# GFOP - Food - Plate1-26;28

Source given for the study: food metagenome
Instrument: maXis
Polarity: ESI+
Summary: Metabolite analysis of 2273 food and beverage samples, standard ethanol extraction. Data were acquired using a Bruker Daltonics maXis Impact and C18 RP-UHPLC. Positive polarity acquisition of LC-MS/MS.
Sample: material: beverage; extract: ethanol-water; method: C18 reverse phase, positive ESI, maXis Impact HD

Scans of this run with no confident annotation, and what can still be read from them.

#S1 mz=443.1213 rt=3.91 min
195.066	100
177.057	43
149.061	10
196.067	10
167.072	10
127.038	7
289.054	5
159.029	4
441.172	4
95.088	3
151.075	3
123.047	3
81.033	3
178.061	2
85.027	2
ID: Candidate ion formulas, none certain: C21H23N4O3S2+ (92% of fragment height).

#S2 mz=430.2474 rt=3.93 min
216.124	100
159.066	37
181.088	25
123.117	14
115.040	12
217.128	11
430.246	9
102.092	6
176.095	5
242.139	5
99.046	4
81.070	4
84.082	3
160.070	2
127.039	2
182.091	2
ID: [M+H]+ of C21H35NO8, probably COC(=O)CCC(=O)OCCN1C(C)(C)CC(OC(=O)CCC(=O)OC)CC1(C)C. Likely class: Carboxylic acids and derivatives.
Structure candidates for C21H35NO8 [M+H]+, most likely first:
  COC(=O)CCC(=O)OCCN1C(C)(C)CC(OC(=O)CCC(=O)OC)CC1(C)C: 77%
  none of these: 23%
Annotated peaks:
  102.092 C5H12NO+
  115.040 C5H7O3+
  123.117 C9H15+
  159.066 C7H11O4+
  181.088 C13H11N+•
  216.124 C10H18NO4+
  242.139 C12H20NO4+ loss of C9H16O4
  430.246 C21H36NO8+ precursor

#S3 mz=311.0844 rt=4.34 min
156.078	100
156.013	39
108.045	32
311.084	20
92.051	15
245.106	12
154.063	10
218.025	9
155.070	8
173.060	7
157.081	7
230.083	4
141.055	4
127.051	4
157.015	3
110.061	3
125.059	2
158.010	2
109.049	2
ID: [M+H]+ of C12H14N4O4S; probably Sulfadimethoxine, COc1cc(NS(=O)(=O)c2ccc(N)cc2)nc(OC)n1 or a near isomer.
Structure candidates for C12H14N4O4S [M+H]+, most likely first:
  Sulfadimethoxine, COc1cc(NS(=O)(=O)c2ccc(N)cc2)nc(OC)n1: 36%
  Sulfadoxine, COc1ncnc(NS(=O)(=O)c2ccc(N)cc2)c1OC: 11%
  sulphamoprine, COc1cc(OC)nc(NS(=O)(=O)c2ccc(N)cc2)n1: 4%
  none of these: 49%
Annotated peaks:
  108.045 C6H6NO+
  141.055 C7H9O3+ loss of C5H6N4OS
  155.070 C8H11O3+ loss of C4H4N4OS
  311.084 C12H15N4O4S+ precursor

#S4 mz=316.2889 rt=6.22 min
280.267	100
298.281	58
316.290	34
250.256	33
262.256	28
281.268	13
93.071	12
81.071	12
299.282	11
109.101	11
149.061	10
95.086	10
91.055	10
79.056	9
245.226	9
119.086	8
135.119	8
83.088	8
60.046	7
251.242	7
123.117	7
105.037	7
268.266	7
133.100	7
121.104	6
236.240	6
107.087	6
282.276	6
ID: Precursor loses 2 H2O to 280.267, 3 H2O to 262.256. Low-mass fragments fit 109.101 C8H13+, 95.086 C7H11+, 81.071 C6H9+.

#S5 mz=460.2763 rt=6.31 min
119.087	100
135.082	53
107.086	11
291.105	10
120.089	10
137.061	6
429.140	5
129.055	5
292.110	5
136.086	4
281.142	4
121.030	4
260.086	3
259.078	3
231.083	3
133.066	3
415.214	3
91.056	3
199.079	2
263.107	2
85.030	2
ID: Low-mass fragments fit 119.087 C9H11+, 107.086 C8H11+.

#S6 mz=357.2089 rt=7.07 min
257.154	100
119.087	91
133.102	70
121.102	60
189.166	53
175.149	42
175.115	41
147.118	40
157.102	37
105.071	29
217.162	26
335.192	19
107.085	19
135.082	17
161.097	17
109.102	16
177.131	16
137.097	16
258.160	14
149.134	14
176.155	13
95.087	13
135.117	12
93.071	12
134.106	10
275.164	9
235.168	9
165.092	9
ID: Low-mass fragments fit 157.102 C12H13+, 137.097 C9H13O+, 135.117 C10H15+, 133.102 C10H13+, 121.102 C9H13+, 109.102 C8H13+, 107.085 C8H11+, 105.071 C8H9+, 95.087 C7H11+.

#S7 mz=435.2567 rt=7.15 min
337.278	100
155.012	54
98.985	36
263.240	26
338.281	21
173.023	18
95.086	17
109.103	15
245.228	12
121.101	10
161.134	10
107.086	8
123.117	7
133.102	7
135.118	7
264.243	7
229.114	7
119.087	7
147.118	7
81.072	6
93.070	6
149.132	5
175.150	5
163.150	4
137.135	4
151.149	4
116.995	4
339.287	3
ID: Precursor loses H3PO4 to 337.278. Low-mass fragments fit 149.132 C11H17+, 147.118 C11H15+, 135.118 C10H15+, 133.102 C10H13+, 123.117 C9H15+, 121.101 C9H13+, 119.087 C9H11+, 107.086 C8H11+, 95.086 C7H11+, 93.070 C7H9+.

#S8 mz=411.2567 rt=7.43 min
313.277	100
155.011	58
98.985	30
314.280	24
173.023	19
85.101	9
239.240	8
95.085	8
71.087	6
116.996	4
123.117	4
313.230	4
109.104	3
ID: Precursor loses H3PO4 to 313.277. Low-mass fragments fit 95.085 C7H11+, 85.101 C6H13+.

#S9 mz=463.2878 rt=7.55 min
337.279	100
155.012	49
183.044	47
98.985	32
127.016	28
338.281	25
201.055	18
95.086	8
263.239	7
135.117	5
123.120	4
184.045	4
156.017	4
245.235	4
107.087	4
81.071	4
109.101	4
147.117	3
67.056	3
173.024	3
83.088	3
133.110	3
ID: Low-mass fragments fit 135.117 C10H15+, 95.086 C7H11+.

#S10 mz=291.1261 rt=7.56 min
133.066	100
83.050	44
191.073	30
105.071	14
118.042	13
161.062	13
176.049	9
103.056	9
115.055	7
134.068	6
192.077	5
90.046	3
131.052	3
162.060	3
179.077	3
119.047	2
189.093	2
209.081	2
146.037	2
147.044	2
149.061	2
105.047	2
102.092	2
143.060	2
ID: Low-mass fragments fit 115.055 C9H7+, 83.050 C5H7O+.

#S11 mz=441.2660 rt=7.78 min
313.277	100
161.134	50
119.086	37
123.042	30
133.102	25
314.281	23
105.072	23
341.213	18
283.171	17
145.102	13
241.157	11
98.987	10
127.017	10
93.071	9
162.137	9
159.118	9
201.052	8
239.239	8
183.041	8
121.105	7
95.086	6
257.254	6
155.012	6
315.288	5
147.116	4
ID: Tentative composition C25H38NaO5+.

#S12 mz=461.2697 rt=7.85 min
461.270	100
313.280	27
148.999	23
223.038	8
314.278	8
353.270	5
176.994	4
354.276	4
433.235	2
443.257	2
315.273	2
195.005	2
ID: Candidate ion formulas, none certain: C22H41N2O6S+ (83% of fragment height).

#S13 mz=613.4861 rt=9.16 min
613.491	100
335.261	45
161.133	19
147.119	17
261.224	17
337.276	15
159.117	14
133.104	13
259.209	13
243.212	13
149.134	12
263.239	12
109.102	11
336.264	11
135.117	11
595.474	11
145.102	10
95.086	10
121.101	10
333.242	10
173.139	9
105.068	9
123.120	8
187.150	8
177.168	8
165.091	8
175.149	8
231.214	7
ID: Precursor loses H2O to 595.474. Low-mass fragments fit 161.133 C12H17+, 159.117 C12H15+, 135.117 C10H15+, 121.101 C9H13+, 109.102 C8H13+, 95.086 C7H11+.

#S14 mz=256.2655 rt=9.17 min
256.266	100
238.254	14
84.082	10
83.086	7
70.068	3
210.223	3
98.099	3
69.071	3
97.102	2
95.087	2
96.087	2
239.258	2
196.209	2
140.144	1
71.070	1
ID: Precursor loses H2O to 238.254, C2H6O to 210.223. Low-mass fragments fit 140.144 C9H18N+, 83.086 C6H11+.

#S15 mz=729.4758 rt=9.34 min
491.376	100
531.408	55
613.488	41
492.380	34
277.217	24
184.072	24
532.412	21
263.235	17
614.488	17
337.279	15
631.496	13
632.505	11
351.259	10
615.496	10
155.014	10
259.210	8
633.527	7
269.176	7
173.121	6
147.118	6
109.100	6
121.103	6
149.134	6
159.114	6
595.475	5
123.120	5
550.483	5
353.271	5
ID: Precursor loses H3PO4 to 631.496. Low-mass fragments fit 147.118 C11H15+.

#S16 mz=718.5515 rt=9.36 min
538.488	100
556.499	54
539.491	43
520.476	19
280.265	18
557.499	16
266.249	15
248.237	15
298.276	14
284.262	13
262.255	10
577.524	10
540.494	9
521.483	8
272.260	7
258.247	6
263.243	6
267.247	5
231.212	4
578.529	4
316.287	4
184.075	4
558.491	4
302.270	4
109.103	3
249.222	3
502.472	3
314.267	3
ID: Precursor loses C6H10O5 to 556.499, C6H12O6 to 538.488.

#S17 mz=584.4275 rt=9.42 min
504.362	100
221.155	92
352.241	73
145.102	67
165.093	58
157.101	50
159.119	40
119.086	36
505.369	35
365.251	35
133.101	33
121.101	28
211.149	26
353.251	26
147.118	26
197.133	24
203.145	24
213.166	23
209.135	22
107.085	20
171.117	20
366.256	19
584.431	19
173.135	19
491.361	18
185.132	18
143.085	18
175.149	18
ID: Low-mass fragments fit 171.117 C13H15+, 157.101 C12H13+, 147.118 C11H15+, 145.102 C11H13+, 143.085 C11H11+, 133.101 C10H13+, 121.101 C9H13+, 119.086 C9H11+.

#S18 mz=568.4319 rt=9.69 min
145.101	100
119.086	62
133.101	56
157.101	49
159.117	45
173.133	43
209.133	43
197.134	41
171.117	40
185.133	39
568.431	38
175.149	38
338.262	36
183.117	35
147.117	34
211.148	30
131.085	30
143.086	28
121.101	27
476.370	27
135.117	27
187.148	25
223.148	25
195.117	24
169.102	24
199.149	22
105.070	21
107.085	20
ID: Low-mass fragments fit 173.133 C13H17+, 171.117 C13H15+, 169.102 C13H13+, 159.117 C12H15+, 157.101 C12H13+, 147.117 C11H15+, 145.101 C11H13+, 143.086 C11H11+, 135.117 C10H15+, 133.101 C10H13+, 131.085 C10H11+, 121.101 C9H13+, 119.086 C9H11+, 107.085 C8H11+, 105.070 C8H9+. Candidate ion formulas, none certain: C31H58N3O6+ (100% of fragment height).

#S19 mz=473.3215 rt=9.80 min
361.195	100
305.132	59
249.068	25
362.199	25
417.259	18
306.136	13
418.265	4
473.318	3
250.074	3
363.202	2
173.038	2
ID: C29H46O3P+; most likely C29H45O3P as [M+H]+. No structure assigned.
